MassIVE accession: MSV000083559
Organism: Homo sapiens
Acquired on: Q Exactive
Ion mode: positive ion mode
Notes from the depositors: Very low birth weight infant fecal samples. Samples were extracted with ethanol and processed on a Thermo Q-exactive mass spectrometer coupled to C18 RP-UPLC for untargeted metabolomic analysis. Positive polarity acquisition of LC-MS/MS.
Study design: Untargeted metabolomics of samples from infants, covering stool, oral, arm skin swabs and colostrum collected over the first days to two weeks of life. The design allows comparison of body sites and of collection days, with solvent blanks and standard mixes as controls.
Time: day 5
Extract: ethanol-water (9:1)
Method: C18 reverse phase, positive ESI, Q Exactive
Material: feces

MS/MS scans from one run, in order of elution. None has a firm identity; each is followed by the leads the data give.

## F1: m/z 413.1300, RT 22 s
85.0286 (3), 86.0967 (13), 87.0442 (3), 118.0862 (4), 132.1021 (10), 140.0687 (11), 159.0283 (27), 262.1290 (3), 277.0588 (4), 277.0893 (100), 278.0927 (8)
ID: Fragments with one fitting formula: 86.0967 C5H12N+. Candidate ion formulas, none certain: C16H21N4O9+ (score 0.21, explains 80%).

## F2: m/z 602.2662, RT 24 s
57.0341 (3), 61.0289 (5, C2H5O2+), 75.0444 (17, C3H7O2+), 85.0287 (7, C4H5O2+), 86.0966 (18, C5H12N+), 88.0395 (8, C3H6NO2+), 91.0391 (5, C3H7O3+), 97.0286 (8, C5H5O2+), 127.0390 (5, C6H7O3+), 132.1021 (18, C6H14NO2+), 144.1025 (6, C7H14NO2+), 159.0279 (4), 164.1073 (9, C10H14NO+), 210.1129 (54, C11H16NO3+), 211.1170 (7), 212.1288 (8, C11H18NO3+), 230.1389 (31, C11H20NO4+), 231.1420 (4), 240.1233 (4), 248.1499 (8, C11H22NO5+), 258.1337 (58, C12H20NO5+), 259.1371 (7), 276.1442 (100, C12H22NO6+), 277.1474 (13), 438.1976 (43, C18H32NO11+), 439.2010 (8)
ID: Ion C24H44NO16+, likely [M+H]+ of C24H43NO16; structure open.

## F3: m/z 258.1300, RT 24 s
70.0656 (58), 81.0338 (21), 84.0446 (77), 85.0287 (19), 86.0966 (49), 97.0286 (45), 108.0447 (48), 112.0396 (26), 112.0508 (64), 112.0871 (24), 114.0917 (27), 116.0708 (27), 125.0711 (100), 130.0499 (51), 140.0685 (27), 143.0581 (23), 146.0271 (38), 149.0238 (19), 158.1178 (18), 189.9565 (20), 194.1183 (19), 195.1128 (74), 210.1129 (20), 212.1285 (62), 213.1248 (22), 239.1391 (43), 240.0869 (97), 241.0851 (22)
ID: Fragments with one fitting formula: 116.0708 C5H10NO2+, 114.0917 C6H12NO+, 86.0966 C5H12N+, 70.0656 C4H8N+.

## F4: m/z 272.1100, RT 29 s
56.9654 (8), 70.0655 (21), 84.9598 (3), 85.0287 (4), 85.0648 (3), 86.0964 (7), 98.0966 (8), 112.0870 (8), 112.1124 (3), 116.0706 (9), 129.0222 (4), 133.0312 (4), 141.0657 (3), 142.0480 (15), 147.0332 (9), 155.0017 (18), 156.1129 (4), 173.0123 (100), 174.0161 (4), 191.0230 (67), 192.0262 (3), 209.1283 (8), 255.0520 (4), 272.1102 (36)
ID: Ion formula probably C10H19NNaO6+. This ion alone may not settle the call. Much of the strong signal is not assigned to this ion.

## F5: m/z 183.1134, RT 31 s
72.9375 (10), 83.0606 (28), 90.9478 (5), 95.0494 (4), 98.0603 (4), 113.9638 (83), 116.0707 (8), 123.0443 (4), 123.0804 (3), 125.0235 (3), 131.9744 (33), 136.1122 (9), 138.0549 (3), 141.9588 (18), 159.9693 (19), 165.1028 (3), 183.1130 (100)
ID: Ion formula probably C9H15N2O2+. This spectrum alone may not be enough to confirm it. Much of the strong signal is not assigned to this ion.

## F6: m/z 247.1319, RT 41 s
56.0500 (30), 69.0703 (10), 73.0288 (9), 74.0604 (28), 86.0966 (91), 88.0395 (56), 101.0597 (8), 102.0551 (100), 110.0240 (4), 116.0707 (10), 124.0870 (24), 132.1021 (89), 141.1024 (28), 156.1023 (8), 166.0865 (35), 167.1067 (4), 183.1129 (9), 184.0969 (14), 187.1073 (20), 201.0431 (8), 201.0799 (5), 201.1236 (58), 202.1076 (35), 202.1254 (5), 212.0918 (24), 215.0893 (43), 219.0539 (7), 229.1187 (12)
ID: Fragments with one fitting formula: 86.0966 C5H12N+, 74.0604 C3H8NO+, 73.0288 C3H5O2+, 69.0703 C5H9+, 56.0500 C3H6N+.

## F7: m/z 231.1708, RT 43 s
60.0813 (3), 69.0703 (4, C5H9+), 85.0286 (36, C4H5O2+), 86.0966 (100, C5H12N+), 87.0999 (6), 140.1070 (6, C8H14NO+ (C3H9NO2 lost)), 173.0811 (7), 186.1490 (15, C10H20NO2+ (CH3NO lost)), 231.1708 (5, C11H23N2O3+ precursor)
ID: Ion C11H23N2O3+, likely [M+H]+ of C11H22N2O3; structure open. Class: Carboxylic acids and derivatives.
Chance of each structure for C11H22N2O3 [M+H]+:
H-Ile-Val-OH, CCC(C)C(N)C(=O)NC(C(=O)O)C(C)C (0.11)
Leucylvaline, CC(C)CC(N)C(=O)NC(C(=O)O)C(C)C (0.05)
none of these (0.84)

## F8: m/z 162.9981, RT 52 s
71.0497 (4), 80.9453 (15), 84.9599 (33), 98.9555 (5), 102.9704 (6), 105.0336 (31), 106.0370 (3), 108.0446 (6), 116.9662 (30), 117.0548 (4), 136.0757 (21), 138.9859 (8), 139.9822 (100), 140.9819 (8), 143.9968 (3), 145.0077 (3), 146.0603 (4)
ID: Reads as inorganic or metal-containing ion. This scan alone may not settle the call.

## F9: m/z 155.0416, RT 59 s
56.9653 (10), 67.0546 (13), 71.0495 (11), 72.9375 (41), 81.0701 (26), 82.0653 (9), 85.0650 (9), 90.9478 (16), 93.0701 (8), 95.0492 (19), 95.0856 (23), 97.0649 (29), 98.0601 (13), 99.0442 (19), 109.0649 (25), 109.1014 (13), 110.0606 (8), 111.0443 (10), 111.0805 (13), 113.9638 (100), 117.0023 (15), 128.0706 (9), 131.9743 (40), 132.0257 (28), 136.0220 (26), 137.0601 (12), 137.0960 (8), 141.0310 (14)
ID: Fragments with one fitting formula: 110.0606 C6H8NO+, 93.0701 C7H9+, 82.0653 C5H8N+, 81.0701 C6H9+.

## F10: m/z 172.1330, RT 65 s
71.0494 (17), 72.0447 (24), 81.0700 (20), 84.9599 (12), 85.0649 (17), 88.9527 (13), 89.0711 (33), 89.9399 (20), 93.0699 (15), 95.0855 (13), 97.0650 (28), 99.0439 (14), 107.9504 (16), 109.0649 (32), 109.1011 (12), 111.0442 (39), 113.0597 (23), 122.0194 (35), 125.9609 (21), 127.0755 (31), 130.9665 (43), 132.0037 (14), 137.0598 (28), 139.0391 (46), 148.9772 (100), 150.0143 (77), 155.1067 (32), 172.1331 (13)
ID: Ion formula probably C9H18NO2+. Much of the strong signal is not assigned to this ion.

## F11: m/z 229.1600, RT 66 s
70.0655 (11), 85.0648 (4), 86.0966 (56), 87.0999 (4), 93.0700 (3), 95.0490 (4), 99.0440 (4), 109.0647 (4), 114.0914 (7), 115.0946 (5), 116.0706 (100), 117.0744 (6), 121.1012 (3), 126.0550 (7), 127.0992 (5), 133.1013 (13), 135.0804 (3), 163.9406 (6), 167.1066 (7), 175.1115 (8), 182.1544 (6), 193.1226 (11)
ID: Fragments with one fitting formula: 133.1013 C10H13+.

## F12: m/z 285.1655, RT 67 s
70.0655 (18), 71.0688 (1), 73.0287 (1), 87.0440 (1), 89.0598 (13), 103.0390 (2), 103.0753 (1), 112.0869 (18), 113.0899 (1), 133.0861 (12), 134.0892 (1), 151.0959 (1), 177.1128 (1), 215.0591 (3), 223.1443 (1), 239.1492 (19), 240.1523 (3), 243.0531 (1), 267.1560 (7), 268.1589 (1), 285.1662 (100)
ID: Losses from the precursor: H2O to 267.1560. Fragments with one fitting formula: 103.0390 C4H7O3+, 89.0598 C4H9O2+, 87.0440 C4H7O2+, 70.0655 C4H8N+.

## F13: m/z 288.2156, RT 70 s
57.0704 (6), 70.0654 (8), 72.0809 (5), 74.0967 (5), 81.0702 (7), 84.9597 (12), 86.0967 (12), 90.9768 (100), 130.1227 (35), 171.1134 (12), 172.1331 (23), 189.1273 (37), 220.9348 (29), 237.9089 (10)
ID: Ion formula probably C15H30NO4+. This scan alone may not settle the call. Much of the strong signal is not assigned to this ion.

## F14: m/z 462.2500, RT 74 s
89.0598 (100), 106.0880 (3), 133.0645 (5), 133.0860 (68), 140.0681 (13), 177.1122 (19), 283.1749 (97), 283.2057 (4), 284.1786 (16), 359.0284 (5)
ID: Fragments with one fitting formula: 89.0598 C4H9O2+. Candidate ion formulas, none certain: C25H36NO7+ (score 0.40, explains 79%).

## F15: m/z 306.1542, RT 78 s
52.0174 (4, C3H2N+), 84.0809 (26, C5H10N+), 85.0285 (22, C4H5O2+), 87.0442 (5, C4H7O2+), 93.0701 (5, C7H9+), 95.0491 (20, C6H7O+), 99.0443 (7, C5H7O2+), 102.0911 (11, C5H12NO+), 103.0394 (6, C4H7O3+), 113.0596 (35, C6H9O2+), 115.1028 (4), 123.0443 (6, C7H7O2+), 130.0863 (100, C6H12NO2+), 146.0815 (6, C6H12NO3+), 149.0963 (23, C10H13O+), 153.0910 (33, C9H13O2+), 207.1378 (10), 225.1491 (10), 232.9643 (9), 233.0827 (5), 242.1373 (5), 250.9738 (9), 260.1498 (20, C12H22NO5+ (CH2O2 lost)), 260.9600 (8), 262.9292 (5), 265.0682 (19)
ID: Ion formula probably C13H24NO7+.

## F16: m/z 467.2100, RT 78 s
53.0653 (4), 94.8943 (4), 99.0049 (4, C2H4NaO3+), 107.0189 (5), 181.0498 (17, C9H9O4+), 224.1915 (4), 243.9116 (4), 305.1561 (24, C12H26NaO7+), 367.7710 (4), 380.1110 (5), 467.2103 (100, C18H36NaO12+ precursor)
ID: Ion formula probably C18H36NaO12+. This scan alone may not settle the call.
Chance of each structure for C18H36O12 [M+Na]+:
OCCOCCOCCOCCOCCOCCOC1OC(CO)C(O)C(O)C1O (in silico) (0.10)
none of these (0.90)

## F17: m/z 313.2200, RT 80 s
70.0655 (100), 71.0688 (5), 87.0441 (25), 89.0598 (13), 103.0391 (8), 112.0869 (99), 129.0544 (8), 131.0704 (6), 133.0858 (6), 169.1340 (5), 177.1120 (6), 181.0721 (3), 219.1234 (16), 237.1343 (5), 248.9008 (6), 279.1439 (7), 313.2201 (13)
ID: Fragments with one fitting formula: 103.0391 C4H7O3+, 89.0598 C4H9O2+, 87.0441 C4H7O2+, 70.0655 C4H8N+.

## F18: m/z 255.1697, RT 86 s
70.0654 (11, C4H8N+), 84.9596 (5), 87.0442 (12, C4H7O2+), 89.0598 (15), 97.0649 (10, C6H9O+), 114.0658 (5), 124.0390 (6, C6H6NO2+), 125.0597 (5, C7H9O2+), 132.1020 (14, C6H14NO2+), 133.0860 (13), 149.0599 (17), 151.0391 (12), 151.1233 (5, C9H15N2+), 158.1176 (13, C8H16NO2+ (C5H7NO lost)), 165.1026 (23, C9H13N2O+ (C4H10O2 lost)), 167.1180 (51, C9H15N2O+ (C4H8O2 lost)), 168.1215 (5), 192.1014 (14, C11H14NO2+ (C2H9NO lost)), 196.1325 (7, C11H18NO2+ (C2H5NO lost)), 209.0442 (6), 209.1284 (8, C11H17N2O2+ (C2H6O lost)), 213.9227 (5), 232.9277 (12), 237.1600 (34, C13H21N2O2+ (H2O lost)), 238.1073 (44), 238.1630 (5), 239.1495 (14), 255.1700 (100, C13H23N2O3+ precursor)
ID: Ion formula probably C13H23N2O3+.

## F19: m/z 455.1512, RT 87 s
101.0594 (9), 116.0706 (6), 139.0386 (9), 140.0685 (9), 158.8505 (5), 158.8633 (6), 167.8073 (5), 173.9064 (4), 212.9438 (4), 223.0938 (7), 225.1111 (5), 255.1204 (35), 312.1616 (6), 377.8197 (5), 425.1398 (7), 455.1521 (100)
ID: Losses from the precursor: CH2O to 425.1398. Fragments with one fitting formula: 116.0706 C5H10NO2+.
